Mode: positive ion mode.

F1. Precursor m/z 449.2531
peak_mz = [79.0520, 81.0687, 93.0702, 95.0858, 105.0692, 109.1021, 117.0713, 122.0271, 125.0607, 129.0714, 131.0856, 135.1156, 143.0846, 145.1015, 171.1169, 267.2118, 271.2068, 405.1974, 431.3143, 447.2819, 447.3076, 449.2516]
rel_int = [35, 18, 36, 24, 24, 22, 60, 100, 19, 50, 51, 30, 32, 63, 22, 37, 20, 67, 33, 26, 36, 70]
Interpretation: Ion formula probably C25H37O7+. tR 400 s.

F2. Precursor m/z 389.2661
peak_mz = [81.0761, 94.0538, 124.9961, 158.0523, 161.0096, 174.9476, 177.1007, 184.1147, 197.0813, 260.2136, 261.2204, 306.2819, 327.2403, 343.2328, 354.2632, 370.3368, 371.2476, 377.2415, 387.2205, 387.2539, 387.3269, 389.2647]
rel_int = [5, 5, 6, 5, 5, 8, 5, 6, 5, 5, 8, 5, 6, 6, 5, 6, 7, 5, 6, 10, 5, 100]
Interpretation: Ion formula probably C22H38NaO4+. Another ion of the same compound would help confirm this. tR 420 s.

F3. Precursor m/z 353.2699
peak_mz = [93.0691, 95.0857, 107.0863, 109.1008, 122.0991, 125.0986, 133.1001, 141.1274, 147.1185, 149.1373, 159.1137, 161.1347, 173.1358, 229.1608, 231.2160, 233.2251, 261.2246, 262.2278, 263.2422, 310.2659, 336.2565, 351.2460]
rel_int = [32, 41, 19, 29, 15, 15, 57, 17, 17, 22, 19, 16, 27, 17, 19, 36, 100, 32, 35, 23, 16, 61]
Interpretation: By mass alone: 109.1008 C8H13+, 107.0863 C8H11+, 95.0857 C7H11+, 93.0691 C7H9+. No formula scored well. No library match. tR 417 s.

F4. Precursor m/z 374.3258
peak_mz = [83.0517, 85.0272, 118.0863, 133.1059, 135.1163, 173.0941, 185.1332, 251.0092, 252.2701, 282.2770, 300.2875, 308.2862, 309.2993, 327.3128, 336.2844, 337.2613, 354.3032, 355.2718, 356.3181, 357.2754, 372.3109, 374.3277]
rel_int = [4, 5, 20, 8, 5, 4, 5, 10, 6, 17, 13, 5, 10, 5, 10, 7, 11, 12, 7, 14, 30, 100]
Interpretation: Ion formula probably C21H44NO4+. tR 419 s.

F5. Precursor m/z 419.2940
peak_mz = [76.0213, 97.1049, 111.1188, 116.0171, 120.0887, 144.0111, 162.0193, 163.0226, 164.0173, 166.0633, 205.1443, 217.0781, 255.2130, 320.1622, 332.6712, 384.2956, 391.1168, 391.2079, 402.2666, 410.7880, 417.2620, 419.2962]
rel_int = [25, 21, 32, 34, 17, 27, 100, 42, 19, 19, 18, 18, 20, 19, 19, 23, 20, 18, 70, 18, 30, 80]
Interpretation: Mass differences fit NH3 to 402.2666. No formula scored well. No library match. tR 398 s.

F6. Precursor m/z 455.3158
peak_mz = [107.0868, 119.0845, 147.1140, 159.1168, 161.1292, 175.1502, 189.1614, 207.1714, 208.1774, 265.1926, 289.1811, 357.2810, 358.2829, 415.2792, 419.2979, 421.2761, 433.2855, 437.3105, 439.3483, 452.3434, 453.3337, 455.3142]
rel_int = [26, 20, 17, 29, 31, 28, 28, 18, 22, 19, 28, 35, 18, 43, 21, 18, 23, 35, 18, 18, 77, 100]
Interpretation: Ion formula probably C29H43O4+. tR 406 s.

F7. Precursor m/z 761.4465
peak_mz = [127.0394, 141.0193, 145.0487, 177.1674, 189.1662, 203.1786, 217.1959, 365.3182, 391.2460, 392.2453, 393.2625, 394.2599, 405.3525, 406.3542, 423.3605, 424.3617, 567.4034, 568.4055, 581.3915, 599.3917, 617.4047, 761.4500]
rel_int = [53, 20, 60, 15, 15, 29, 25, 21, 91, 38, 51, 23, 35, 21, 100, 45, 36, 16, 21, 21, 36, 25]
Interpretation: Ion formula probably C42H65O12+. Confidence 0.51. tR 421 s.
Peak formulas, by exact mass: m/z 761.4500 precursor | m/z 617.4047 C36H57O8+ | m/z 599.3917 C36H55O7+ | m/z 581.3915 C29H57O11+ | m/z 567.4034 C36H55O5+ | m/z 423.3605 C30H47O+ | m/z 405.3525 C30H45+ | m/z 393.2625 C23H37O5+ | m/z 391.2460 C23H35O5+ | m/z 365.3182 C27H41+ | m/z 217.1959 C16H25+ | m/z 203.1786 C15H23+ | m/z 145.0487 C6H9O4+ | m/z 127.0394 C6H7O3+

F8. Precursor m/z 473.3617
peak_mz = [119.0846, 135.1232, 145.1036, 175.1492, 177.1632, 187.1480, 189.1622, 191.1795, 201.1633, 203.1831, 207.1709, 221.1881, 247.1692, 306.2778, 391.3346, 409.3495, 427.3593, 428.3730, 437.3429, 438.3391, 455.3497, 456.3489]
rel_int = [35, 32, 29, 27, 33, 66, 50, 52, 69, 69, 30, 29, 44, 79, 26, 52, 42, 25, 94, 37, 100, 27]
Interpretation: The ion is C30H49O4+. tR 418 s.

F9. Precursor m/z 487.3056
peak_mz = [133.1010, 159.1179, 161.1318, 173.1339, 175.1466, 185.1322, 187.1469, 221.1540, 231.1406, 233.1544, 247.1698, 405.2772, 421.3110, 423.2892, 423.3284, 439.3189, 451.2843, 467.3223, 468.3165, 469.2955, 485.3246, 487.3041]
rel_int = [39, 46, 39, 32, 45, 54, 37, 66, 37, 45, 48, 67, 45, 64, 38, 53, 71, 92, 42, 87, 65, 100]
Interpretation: The ion is C29H43O6+. tR 382 s.

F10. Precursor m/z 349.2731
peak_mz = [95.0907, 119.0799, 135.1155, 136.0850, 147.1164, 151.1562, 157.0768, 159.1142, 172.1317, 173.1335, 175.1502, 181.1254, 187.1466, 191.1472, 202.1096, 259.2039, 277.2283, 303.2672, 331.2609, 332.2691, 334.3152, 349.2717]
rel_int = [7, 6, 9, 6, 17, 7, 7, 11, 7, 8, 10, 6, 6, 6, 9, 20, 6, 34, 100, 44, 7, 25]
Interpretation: Ion formula probably C22H37O3+. tR 422 s.

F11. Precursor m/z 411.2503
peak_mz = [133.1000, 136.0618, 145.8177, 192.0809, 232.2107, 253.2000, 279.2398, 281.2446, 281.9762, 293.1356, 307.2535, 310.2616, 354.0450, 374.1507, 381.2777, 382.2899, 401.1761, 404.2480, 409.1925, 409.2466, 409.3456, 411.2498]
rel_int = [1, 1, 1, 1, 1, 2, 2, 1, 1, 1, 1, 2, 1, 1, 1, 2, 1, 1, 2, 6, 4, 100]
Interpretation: The ion is C24H36NaO4+. Another ion of the same compound would help confirm this. tR 378 s.

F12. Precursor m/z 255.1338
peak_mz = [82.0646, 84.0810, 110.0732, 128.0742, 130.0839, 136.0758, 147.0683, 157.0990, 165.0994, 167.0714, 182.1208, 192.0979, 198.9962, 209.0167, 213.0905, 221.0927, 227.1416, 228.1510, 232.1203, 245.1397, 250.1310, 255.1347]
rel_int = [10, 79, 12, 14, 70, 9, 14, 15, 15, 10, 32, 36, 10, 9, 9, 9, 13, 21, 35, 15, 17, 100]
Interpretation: Ion C12H19N2O4+, likely [M+H]+ of C12H18N2O4; structure open. tR 383 s.

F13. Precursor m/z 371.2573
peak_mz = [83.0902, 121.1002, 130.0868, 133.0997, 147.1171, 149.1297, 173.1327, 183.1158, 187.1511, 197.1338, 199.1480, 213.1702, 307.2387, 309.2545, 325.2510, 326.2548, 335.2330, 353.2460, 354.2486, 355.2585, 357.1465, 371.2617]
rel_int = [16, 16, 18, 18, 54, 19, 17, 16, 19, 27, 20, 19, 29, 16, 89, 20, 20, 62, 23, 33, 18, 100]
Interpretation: Mass differences fit H2O to 353.2460, CH2O2 to 325.2510. By mass alone: 173.1327 C13H17+, 147.1171 C11H15+, 130.0868 C6H12NO2+, 121.1002 C9H13+. No formula scored well. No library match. tR 379 s.

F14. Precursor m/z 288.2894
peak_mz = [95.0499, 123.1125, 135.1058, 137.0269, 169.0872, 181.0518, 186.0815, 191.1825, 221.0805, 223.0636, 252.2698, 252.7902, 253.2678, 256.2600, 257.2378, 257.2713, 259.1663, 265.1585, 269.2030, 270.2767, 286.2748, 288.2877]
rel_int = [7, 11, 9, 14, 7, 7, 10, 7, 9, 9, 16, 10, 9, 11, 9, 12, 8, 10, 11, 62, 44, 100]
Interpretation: Ion formula probably C17H38NO2+. tR 405 s.

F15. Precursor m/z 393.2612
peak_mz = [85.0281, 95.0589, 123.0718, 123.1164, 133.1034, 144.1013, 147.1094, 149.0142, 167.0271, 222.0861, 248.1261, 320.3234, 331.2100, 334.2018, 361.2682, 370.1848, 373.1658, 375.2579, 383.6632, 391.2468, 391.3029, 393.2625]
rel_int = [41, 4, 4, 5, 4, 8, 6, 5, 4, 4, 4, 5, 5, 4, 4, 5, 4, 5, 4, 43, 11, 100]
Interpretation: By mass alone: 123.1164 C9H15+, 85.0281 C4H5O2+. No formula scored well. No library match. tR 394 s.

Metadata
Source: Mus musculus
MS platform: maXis
Sample: antibiotics: none; treatment: normal chow diet; time: 2-3 months; extract: ethanol-water (9:1); material: feces; strain: FVB; method: reverse phase C18, ESI positive, maXis Impact HD
Project: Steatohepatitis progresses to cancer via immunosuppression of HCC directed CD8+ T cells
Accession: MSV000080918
